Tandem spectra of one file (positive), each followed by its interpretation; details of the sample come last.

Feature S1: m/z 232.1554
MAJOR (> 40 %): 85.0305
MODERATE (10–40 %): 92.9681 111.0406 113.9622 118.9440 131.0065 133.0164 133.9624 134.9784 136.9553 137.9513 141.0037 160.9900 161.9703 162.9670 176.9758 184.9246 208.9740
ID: Ion formula C11H22NO4+; adduct and structure open. This scan alone may not settle the call. Some main peaks are unassigned, so the spectrum may be mixed. Retention 100 s.

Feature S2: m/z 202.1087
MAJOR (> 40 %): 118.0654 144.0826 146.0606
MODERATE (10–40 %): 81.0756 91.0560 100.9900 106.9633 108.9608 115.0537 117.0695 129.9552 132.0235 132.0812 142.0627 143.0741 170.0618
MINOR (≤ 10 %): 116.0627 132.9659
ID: No formula scored well. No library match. Retention 110 s.

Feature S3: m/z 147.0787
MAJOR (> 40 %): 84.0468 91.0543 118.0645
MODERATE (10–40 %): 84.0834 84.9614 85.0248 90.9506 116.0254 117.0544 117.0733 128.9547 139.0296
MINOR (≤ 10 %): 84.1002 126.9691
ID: Fragments with one fitting formula: 84.0468 C4H6NO+. No formula scored well. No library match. Retention 119 s.

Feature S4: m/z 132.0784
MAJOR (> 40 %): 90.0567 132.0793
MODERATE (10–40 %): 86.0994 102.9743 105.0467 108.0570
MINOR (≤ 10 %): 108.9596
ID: Tentatively Creatine, CN(CC(=O)O)C(=N)N or a related isomer (C4H9N3O2, [M+H]+). Retention 123 s.

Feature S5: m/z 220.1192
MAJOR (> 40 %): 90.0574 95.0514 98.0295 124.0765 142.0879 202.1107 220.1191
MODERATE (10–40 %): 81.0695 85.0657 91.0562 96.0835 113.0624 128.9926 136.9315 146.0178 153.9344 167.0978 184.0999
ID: Tentatively pantothenic acid, CC(C)(CO)C(O)C(=O)NCCC(=O)O or a related isomer (C9H17NO5, [M+H]+). Retention 126 s.
Ranked candidates for C9H17NO5 [M+H]+: pantothenic acid, CC(C)(CO)C(O)C(=O)NCCC(=O)O: 0.36 | 2-[(2,4-dihydroxy-3,3-dimethylbutanoyl)amino]propanoic acid, CC(NC(=O)C(O)C(C)(C)CO)C(=O)O: 0.04 | something else: 0.60
Fragment ions: 220.1191: C9H18NO5+ precursor | 202.1107: C9H16NO4+ (loss of H2O) | 184.0999: C9H14NO3+ (loss of 2 H2O) | 142.0879: C7H12NO2+ (loss of C2H6O3) | 124.0765: C7H10NO+ (loss of C2H8O4) | 113.0624: C6H9O2+ (loss of C3H9NO3) | 95.0514: C6H7O+ (loss of C3H11NO4) | 91.0562: C7H7+ (loss of C2H11NO5) | 90.0574: C3H8NO2+ (loss of C6H10O3) | 85.0657: C5H9O+ (loss of C4H9NO4) | 81.0695: C6H9+ (loss of C3H9NO5)

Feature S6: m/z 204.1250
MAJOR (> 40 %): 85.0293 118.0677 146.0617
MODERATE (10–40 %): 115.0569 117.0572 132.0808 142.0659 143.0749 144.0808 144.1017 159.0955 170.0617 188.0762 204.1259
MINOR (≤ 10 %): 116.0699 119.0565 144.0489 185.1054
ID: Ion formula probably C9H18NO4+. This scan alone may not settle the call. Retention 130 s.
Fragment ions: 204.1259: C9H18NO4+ precursor | 144.1017: C7H14NO2+ (loss of C2H4O2) | 132.0808: C9H10N+ (loss of H8O4) | 118.0677: C8H8N+ (loss of CH10O4) | 117.0572: C5H9O3+ (loss of C4H9NO) | 116.0699: C5H10NO2+ (loss of C4H8O2) | 115.0569: C9H7+ (loss of H11NO4) | 85.0293: C4H5O2+ (loss of C5H13NO2)

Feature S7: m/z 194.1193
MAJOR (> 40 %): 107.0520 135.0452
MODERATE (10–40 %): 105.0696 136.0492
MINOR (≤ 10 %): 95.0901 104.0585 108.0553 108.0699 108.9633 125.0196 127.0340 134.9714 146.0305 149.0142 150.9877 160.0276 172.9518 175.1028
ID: Ion formula C11H16NO2+; adduct and structure open. This scan alone may not settle the call. Retention 130 s.
Fragment ions: 135.0452: C8H7O2+ (loss of C3H9N) | 105.0696: C8H9+ (loss of C3H7NO2)

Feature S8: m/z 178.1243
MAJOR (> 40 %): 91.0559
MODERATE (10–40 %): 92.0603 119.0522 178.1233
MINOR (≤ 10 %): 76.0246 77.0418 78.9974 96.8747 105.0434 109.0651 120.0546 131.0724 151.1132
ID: Ion formula C11H16NO+; adduct and structure open. This scan alone may not settle the call. Retention 133 s.
Fragment ions: 178.1233: C11H16NO+ precursor | 109.0651: C7H9O+ (loss of C4H7N) | 91.0559: C7H7+ (loss of C4H9NO)

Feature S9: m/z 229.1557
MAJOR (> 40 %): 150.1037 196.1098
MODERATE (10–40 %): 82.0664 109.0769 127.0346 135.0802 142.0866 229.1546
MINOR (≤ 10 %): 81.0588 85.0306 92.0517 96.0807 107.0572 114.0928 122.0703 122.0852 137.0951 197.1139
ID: Ion formula probably C11H21N2O3+. This scan alone may not settle the call. Retention 134 s.
Fragment ions: 229.1546: C11H21N2O3+ precursor | 142.0866: C7H12NO2+ (loss of C4H9NO) | 135.0802: C9H11O+ (loss of C2H10N2O2) | 114.0928: C6H12NO+ (loss of C5H9NO2) | 109.0769: C6H9N2+ (loss of C5H12O3) | 96.0807: C6H10N+ (loss of C5H11NO3) | 92.0517: C6H6N+ (loss of C5H15NO3) | 85.0306: C4H5O2+ (loss of C7H16N2O) | 82.0664: C5H8N+ (loss of C6H13NO3)

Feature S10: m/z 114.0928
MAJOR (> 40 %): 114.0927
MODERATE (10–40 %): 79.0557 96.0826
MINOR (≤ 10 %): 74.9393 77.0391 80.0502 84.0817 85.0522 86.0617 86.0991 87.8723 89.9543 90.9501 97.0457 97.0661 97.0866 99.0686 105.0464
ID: Tentatively Caprolactam, OC1=NCCCCC1 (C6H11NO, [M+H]+). This scan alone may not settle the call. Retention 134 s.
Ranked candidates for C6H11NO [M+H]+: Caprolactam, OC1=NCCCCC1: 0.62 | Cyclohexanone oxime, ON=C1CCCCC1: 0.03 | something else: 0.35
Fragment ions: 114.0927: C6H12NO+ precursor | 97.0661: C6H9O+ (loss of NH3) | 96.0826: C6H10N+ (loss of H2O) | 79.0557: C6H7+ (loss of H2O + NH3)

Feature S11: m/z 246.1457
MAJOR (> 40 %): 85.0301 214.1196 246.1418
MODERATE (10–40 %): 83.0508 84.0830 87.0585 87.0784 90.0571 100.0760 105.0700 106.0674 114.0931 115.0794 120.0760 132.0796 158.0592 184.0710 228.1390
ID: Mass differences fit CH4O to 214.1196. Candidate ion formulas, none certain: C10H20N3O4+ (79% of fragment height). The first would be C10H19N3O4 as [M+H]+. Under C10H20N3O4+: assigned ions: 214.1196 C9H16N3O3+, 184.0710 C7H10N3O3+, 120.0760 C3H10N3O2+, 114.0931 C6H12NO+, 106.0674 C7H8N+, 105.0700 C8H9+, 100.0760 C5H10NO+, 90.0571 C3H8NO2+, 85.0301 C4H5O2+, 84.0830 C5H10N+, 83.0508 C5H7O+. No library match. Retention 135 s.

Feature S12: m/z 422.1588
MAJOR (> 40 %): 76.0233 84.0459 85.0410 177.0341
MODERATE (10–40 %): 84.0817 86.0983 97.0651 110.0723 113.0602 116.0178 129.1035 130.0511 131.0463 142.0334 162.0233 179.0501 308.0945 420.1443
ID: C16H28N3O8S+; most likely C16H27N3O8S as [M+H]+. No structure assigned. Likely class: Carboxylic acids and derivatives. Retention 135 s.
Fragment ions: 162.0233: C5H8NO3S+ | 142.0334: C6H8NOS+ | 131.0463: C4H7N2O3+ | 130.0511: C5H8NO3+ | 129.1035: C6H13N2O+ | 116.0178: C4H6NOS+ | 113.0602: C6H9O2+ | 110.0723: C5H8N3+ | 97.0651: C6H9O+ | 86.0983: C5H12N+ | 85.0410: C3H5N2O+ | 84.0817: C5H10N+ | 84.0459: C4H6NO+ | 76.0233: C2H6NS+

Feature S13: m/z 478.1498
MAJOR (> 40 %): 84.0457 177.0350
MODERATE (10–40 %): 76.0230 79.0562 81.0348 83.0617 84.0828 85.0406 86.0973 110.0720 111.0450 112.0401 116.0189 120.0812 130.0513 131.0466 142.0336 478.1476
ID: Fragments with one fitting formula: 86.0973 C5H12N+, 85.0406 C3H5N2O+, 84.0828 C5H10N+, 84.0457 C4H6NO+, 83.0617 C4H7N2+, 79.0562 C6H7+. Candidate ion formulas, none certain: C18H28N3O10S+ (100% of fragment height). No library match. Retention 137 s.

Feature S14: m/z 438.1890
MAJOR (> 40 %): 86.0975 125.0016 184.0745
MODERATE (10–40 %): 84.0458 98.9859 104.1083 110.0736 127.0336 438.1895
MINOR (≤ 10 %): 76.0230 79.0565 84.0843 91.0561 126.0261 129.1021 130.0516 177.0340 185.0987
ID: Tentatively the lipid LPC 10:3;O2 (C18H32NO9P, [M+H]+). Retention 137 s.
Fragment ions: 185.0987: C13H13O+ | 184.0745: C5H15NO4P+ | 130.0516: C5H8NO3+ | 125.0016: C2H6O4P+ | 104.1083: C5H14NO+ | 98.9859: H4O4P+ | 91.0561: C7H7+ | 86.0975: C5H12N+ | 84.0458: C4H6NO+ | 79.0565: C6H7+

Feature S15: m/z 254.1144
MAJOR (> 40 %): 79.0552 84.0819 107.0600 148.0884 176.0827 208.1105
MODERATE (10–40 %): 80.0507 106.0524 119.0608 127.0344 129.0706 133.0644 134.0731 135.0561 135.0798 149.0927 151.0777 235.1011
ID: C11H16N3O4+; most likely C11H15N3O4 as [M+H]+. No structure assigned. Retention 138 s.
Ranked candidates for C11H15N3O4 [M+H]+: 2-[(4,6-dimethylpyrimidin-2-yl)amino]pentanedioic acid, Cc1cc(C)nc(NC(CCC(=O)O)C(=O)O)n1: 0.14 | COCCn1cc(N2CC(C(=O)O)CC2=O)cn1: 0.04 | something else: 0.82
Fragment ions: 208.1105: C10H14N3O2+ (loss of CH2O2) | 176.0827: C9H10N3O+ (loss of C2H6O3) | 151.0777: C9H11O2+ (loss of C2H5N3O2) | 148.0884: C8H10N3+ (loss of C3H6O4) | 135.0561: C7H7N2O+ (loss of C4H9NO3) | 134.0731: C7H8N3+ (loss of C4H8O4) | 129.0706: C10H9+ (loss of CH7N3O4) | 119.0608: C7H7N2+ (loss of C4H9NO4) | 107.0600: C6H7N2+ (loss of C5H9NO4) | 106.0524: C3H8NO3+ (loss of C8H8N2O) | 84.0819: C5H10N+ (loss of C6H6N2O4) | 80.0507: C5H6N+ (loss of C6H10N2O4) | 79.0552: C6H7+ (loss of C5H9N3O4)

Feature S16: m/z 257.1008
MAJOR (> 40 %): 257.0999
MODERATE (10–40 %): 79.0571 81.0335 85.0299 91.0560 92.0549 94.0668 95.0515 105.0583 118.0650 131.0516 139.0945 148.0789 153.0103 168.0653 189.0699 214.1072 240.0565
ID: Fragments with one fitting formula: 95.0515 C6H7O+, 94.0668 C6H8N+, 85.0299 C4H5O2+. No formula scored well. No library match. Retention 140 s.

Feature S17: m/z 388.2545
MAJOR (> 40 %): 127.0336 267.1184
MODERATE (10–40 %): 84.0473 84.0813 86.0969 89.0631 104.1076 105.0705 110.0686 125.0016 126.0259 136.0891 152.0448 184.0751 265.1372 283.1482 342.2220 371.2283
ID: Ion formula probably C16H38NO9+. This scan alone may not settle the call. Some main peaks are unassigned, so the spectrum may be mixed. Retention 140 s.

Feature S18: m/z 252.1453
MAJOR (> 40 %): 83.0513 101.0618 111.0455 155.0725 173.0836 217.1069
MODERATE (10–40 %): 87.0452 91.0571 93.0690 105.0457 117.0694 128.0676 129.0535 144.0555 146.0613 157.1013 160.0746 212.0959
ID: Ion formula probably C10H22NO6+. Another ion of the same compound would help confirm this. Retention 140 s.
Fragment ions: 217.1069: C10H17O5+ (loss of H2O + NH3) | 173.0836: C8H13O4+ (loss of C2H9NO2) | 155.0725: C8H11O3+ (loss of C2H11NO3) | 117.0694: C9H9+ (loss of CH13NO6) | 111.0455: C6H7O2+ (loss of C4H15NO4) | 101.0618: C5H9O2+ (loss of C5H13NO4) | 93.0690: C7H9+ (loss of C3H13NO6) | 87.0452: C4H7O2+ (loss of C6H15NO4) | 83.0513: C5H7O+ (loss of C5H15NO5)

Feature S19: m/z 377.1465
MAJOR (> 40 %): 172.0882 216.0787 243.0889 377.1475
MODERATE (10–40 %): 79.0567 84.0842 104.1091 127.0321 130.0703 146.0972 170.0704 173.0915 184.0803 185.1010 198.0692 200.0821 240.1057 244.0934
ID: Likely Riboflavin, Cc1cc2nc3c(=O)[nH]c(=O)nc-3n(CC(O)C(O)C(O)CO)c2cc1C (C17H20N4O6, [M+H]+). Likely class: Pteridines and derivatives. Retention 141 s.
Ranked candidates for C17H20N4O6 [M+H]+: Riboflavin, Cc1cc2nc3c(=O)[nH]c(=O)nc-3n(CC(O)C(O)C(O)CO)c2cc1C: 0.76 | Cc1cc2nc(-c3nnco3)c(=O)n(CC(O)C(O)C(O)CO)c2cc1C: 0.06 | Cc1cc2nc3[nH]c(=O)n(CC(O)C(O)C(O)CO)c(=O)c3nc2cc1C: 0.06 | something else: 0.12
Fragment ions: 377.1475: C17H21N4O6+ precursor | 240.1057: C15H14NO2+ (loss of C2H7N3O4) | 216.0787: C11H10N3O2+ (loss of C6H11NO4) | 200.0821: C11H10N3O+ (loss of C6H11NO5) | 172.0882: C10H10N3+ | 146.0972: C10H12N+ | 104.1091: C5H14NO+ | 79.0567: C6H7+

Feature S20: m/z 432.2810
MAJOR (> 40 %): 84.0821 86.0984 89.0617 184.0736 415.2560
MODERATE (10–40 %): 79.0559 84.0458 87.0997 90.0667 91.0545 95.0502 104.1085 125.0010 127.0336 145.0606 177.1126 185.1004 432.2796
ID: Mass differences fit NH3 to 415.2560. Fragments with one fitting formula: 145.0606 C5H9N2O3+, 104.1085 C5H14NO+, 89.0617 C4H9O2+, 86.0984 C5H12N+, 84.0821 C5H10N+, 84.0458 C4H6NO+, 79.0559 C6H7+. No formula scored well. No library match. Retention 142 s.

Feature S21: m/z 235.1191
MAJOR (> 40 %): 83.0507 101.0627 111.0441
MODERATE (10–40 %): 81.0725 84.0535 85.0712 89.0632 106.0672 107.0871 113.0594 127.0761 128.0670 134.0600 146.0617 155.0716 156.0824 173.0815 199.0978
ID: Mass differences fit 2 H2O to 199.0978, C6H10O4 to 89.0632. Fragments with one fitting formula: 107.0871 C8H11+. No formula scored well. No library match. Retention 142 s.

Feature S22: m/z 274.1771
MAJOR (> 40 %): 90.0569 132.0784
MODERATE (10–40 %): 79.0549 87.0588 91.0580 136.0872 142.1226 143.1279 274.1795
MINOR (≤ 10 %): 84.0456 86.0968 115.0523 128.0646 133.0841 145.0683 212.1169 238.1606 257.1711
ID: Ion formula probably C12H24N3O4+. Likely class: Carboxylic acids and derivatives. Retention 142 s.
Fragment ions: 274.1795: C12H24N3O4+ precursor | 142.1226: C8H16NO+ (loss of C4H8N2O3) | 136.0872: C7H10N3+ (loss of C5H14O4) | 132.0784: C4H10N3O2+ (loss of C8H14O2) | 115.0523: C4H7N2O2+ (loss of C8H17NO2) | 90.0569: C3H8NO2+ (loss of C9H16N2O2) | 86.0968: C5H12N+ (loss of C7H12N2O4) | 84.0456: C4H6NO+ (loss of C8H18N2O3) | 79.0549: C6H7+ (loss of C6H17N3O4)

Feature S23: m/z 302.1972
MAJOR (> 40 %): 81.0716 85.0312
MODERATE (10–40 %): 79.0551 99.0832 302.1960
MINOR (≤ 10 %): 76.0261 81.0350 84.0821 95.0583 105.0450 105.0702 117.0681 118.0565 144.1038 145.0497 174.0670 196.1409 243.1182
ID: Ion formula C15H28NO5+; adduct and structure open. This scan alone may not settle the call. Retention 142 s.
Fragment ions: 302.1960: C15H28NO5+ precursor | 145.0497: C6H9O4+ (loss of C9H19NO) | 144.1038: C7H14NO2+ (loss of C8H14O3) | 105.0702: C8H9+ (loss of C7H19NO5) | 84.0821: C5H10N+ | 81.0716: C6H9+ | 81.0350: C5H5O+ | 79.0551: C6H7+

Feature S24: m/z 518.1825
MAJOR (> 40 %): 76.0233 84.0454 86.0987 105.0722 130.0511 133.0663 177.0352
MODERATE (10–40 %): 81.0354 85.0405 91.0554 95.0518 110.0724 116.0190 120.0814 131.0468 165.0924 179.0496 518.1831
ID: C21H32N3O10S+; most likely C21H31N3O10S as [M+H]+. No structure assigned. Likely class: Carboxylic acids and derivatives. Retention 143 s.
Fragment ions: 518.1831: C21H32N3O10S+ precursor | 165.0924: C10H13O2+ | 133.0663: C9H9O+ | 131.0468: C4H7N2O3+ | 130.0511: C5H8NO3+ | 120.0814: C8H10N+ | 116.0190: C4H6NOS+ | 110.0724: C5H8N3+ | 105.0722: C8H9+ | 95.0518: C6H7O+ | 91.0554: C7H7+ | 86.0987: C5H12N+ | 85.0405: C3H5N2O+ | 84.0454: C4H6NO+ | 81.0354: C5H5O+ | 76.0233: C2H6NS+

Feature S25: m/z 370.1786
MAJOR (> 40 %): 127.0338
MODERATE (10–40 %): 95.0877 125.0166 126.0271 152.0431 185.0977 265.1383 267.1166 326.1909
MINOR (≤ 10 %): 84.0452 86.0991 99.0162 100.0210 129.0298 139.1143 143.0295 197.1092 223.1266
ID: Mass differences fit CO2 to 326.1909. Fragments with one fitting formula: 95.0877 C7H11+. No formula scored well. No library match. Retention 144 s.

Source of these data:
Species: Mus musculus
Instrument: maXis
Preparation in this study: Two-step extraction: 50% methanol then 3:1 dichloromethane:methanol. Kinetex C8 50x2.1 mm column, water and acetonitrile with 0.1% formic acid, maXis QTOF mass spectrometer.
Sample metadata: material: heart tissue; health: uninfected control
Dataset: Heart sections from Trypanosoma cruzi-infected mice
